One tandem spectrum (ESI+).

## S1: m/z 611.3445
major (above 25% of base peak) | 180.103 [C10H14NO2+]	344.173 [C16H26NO7+]	359.161 [C19H23N2O5+]	448.259	468.249 [C26H34N3O5+]	469.253	563.287 [C31H39N4O6+ (loss of C2H8O)]	564.289	593.333 [C33H45N4O6+ (loss of H2O)]	594.333
minor (below 25%) | 301.155 [C17H21N2O3+]	303.171 [C17H23N2O3+]	343.167 [C19H23N2O4+]	360.167	466.235 [C26H32N3O5+]	467.238	507.262 [C28H35N4O5+]	581.299 [C31H41N4O7+ (loss of C2H6)]
Annotation: C33H47N4O7+; most likely C33H46N4O7 as [M+H]+. No structure assigned. A better scan would help confirm this. Retention 4.0 min.

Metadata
Species: Homo sapiens
MS platform: maXis
Preparation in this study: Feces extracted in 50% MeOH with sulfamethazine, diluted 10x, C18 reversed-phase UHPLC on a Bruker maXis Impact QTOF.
Material: feces
Clinical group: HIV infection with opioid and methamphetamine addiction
Extract: 50% methanol
Method: C18 RP-UHPLC, Bruker maXis Impact
Treatment: no buffer
Data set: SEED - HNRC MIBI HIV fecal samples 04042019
Keywords: CMI, SEED, HIV, fecal, Human
